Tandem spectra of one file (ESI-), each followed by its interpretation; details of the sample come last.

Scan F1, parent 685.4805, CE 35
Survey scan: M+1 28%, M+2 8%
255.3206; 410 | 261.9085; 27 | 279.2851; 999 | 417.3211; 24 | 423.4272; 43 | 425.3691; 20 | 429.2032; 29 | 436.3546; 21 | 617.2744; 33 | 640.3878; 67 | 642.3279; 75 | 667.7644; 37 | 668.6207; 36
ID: Best ion formula, uncertain: C38H70O8P-. A better scan would help confirm this. Much of the strong signal is not assigned to this ion. RT = 5309 s

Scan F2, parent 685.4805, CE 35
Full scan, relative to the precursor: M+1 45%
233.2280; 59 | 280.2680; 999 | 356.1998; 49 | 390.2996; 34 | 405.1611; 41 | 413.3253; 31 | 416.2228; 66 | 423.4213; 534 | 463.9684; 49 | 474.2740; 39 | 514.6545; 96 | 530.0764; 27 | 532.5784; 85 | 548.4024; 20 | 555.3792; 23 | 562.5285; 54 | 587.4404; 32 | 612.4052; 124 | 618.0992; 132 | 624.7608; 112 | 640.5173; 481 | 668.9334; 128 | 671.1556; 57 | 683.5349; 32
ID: Best ion formula, uncertain: C38H70O8P-. A better scan would help confirm this. Much of the strong signal is not assigned to this ion. RT = 5311 s

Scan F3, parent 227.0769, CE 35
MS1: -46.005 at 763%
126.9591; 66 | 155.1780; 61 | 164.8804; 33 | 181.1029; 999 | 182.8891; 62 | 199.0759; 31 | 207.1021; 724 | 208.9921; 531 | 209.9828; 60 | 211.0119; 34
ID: Best ion formula, uncertain: C7H15O8-. Another ion of the same compound would help confirm this. Much of the strong signal is not assigned to this ion. RT = 5315 s

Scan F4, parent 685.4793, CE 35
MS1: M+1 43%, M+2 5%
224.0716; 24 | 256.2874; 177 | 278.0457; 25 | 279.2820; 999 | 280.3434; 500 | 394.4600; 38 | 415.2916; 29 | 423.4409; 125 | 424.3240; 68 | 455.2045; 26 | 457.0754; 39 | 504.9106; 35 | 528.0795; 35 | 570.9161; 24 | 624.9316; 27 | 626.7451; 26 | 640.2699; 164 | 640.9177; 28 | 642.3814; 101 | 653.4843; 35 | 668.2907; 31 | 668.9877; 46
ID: Best ion formula, uncertain: C38H70O8P-. A better scan would help confirm this. Much of the strong signal is not assigned to this ion. RT = 5316 s

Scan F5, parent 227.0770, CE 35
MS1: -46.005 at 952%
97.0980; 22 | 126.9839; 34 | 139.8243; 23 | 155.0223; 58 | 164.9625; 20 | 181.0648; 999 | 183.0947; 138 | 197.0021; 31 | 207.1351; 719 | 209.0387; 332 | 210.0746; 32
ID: Best ion formula, uncertain: C7H15O8-. Another ion of the same compound would help confirm this. Much of the strong signal is not assigned to this ion. RT = 5317 s

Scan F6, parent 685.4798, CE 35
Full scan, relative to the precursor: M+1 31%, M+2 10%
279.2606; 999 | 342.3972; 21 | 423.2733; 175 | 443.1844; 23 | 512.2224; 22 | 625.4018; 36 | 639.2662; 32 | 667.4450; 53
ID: Best ion formula, uncertain: C38H70O8P-. A better scan would help confirm this. Much of the strong signal is not assigned to this ion. RT = 5324 s

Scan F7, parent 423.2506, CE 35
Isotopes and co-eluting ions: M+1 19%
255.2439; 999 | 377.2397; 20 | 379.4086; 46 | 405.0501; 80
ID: Tentative formulas, best first: C22H35N2O6- (score 0.26, explains 64%). RT = 5362 s

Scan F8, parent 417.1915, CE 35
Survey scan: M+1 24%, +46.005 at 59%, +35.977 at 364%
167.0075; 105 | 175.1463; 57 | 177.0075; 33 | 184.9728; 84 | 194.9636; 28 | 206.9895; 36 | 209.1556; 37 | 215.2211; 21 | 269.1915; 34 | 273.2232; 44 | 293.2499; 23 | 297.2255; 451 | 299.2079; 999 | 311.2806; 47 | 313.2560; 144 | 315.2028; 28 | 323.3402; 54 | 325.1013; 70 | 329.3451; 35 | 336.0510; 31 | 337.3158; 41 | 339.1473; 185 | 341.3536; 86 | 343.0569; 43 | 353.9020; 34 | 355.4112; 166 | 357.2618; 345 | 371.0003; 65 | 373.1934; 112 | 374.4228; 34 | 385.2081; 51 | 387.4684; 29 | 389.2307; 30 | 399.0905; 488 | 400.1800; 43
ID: Best ion formula, uncertain: C23H29O7-. Much of the strong signal is not assigned to this ion. RT = 5369 s

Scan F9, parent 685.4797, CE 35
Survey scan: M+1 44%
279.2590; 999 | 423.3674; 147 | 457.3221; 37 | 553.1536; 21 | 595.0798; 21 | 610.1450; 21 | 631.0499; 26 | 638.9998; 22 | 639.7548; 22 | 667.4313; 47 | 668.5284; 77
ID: Composition C38H70O8P-; not identified further. A better scan would help confirm this. Much of the strong signal is not assigned to this ion. RT = 5395 s

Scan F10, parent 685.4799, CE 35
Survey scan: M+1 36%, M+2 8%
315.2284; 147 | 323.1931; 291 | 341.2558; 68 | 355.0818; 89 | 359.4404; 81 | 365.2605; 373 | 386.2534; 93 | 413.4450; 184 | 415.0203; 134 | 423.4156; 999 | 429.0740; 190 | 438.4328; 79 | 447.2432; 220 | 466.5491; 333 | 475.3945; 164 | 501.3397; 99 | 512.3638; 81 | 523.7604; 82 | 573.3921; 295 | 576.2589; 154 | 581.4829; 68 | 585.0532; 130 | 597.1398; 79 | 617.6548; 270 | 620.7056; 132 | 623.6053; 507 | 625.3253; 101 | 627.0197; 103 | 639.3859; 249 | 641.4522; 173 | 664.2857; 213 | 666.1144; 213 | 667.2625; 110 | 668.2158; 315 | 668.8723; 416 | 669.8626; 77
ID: Composition C38H70O8P-; not identified further. A better scan would help confirm this. Much of the strong signal is not assigned to this ion. RT = 5398 s

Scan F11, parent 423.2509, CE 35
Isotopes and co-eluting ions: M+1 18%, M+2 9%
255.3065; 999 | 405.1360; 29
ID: Tentatively the lipid LPA 17:0 (C20H41O7P, [M-H]-). Estimated probability 0.51. RT = 5400 s

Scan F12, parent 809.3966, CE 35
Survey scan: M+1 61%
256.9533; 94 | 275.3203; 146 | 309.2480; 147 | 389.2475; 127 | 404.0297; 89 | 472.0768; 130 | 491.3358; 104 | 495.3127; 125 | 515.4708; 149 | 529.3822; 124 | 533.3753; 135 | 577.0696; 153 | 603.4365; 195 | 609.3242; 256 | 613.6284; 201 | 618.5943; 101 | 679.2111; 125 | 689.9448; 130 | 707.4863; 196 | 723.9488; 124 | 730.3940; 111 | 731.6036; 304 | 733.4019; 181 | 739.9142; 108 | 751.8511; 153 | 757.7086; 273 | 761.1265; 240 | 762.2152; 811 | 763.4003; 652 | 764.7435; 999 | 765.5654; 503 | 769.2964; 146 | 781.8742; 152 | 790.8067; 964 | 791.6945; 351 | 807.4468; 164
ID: Fragment formulas: 495.3127 C31H43O5-, 491.3358 C29H47O6-, 389.2475 C27H33O2-. Best ion formula, uncertain: C41H61O16-. Much of the strong signal is not assigned to this ion. RT = 5403 s

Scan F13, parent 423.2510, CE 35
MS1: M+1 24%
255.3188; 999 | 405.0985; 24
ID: Best ion formula, uncertain: C20H40O7P-. Another ion of the same compound would help confirm this. Much of the strong signal is not assigned to this ion. RT = 5404 s

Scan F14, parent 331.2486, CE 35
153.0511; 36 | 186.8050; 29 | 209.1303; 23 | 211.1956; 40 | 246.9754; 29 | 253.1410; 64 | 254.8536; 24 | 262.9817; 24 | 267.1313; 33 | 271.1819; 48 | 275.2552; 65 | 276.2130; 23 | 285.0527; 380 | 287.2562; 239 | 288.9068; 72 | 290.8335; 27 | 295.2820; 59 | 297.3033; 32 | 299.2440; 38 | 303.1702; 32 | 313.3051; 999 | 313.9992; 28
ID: Best ion formula, uncertain: C18H35O5-. Another ion of the same compound would help confirm this. Much of the strong signal is not assigned to this ion. RT = 5407 s

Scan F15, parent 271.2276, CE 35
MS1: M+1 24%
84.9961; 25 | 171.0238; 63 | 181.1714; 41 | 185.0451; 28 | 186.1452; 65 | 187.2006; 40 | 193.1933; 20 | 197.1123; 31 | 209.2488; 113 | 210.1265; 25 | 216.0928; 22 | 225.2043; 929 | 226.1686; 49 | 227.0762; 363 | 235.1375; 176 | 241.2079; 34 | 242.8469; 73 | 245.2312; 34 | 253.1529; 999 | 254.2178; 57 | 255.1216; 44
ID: Best ion formula, uncertain: C16H31O3-. Much of the strong signal is not assigned to this ion. RT = 5412 s

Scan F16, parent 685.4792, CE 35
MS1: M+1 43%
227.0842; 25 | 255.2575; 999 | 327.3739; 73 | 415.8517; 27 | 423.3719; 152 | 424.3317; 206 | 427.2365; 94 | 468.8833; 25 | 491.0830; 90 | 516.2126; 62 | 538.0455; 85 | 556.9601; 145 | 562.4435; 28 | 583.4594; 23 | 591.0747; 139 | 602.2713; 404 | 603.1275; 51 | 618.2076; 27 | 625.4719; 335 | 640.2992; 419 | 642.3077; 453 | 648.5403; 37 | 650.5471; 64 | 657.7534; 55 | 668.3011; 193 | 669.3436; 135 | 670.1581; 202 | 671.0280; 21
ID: Composition C38H70O8P-; not identified further. A better scan would help confirm this. Much of the strong signal is not assigned to this ion. RT = 5413 s

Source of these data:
Listed for the study as a whole: Petroselinum crispum, blank sample
Acquired on: LTQ-FT (Thermo Fisher Scientific)
Sample metadata: treatment: cultivation shelf grown, 15N labeled; cultivar: Paramount; tissue: root
Project: LC-MS analysis of parsley
Repository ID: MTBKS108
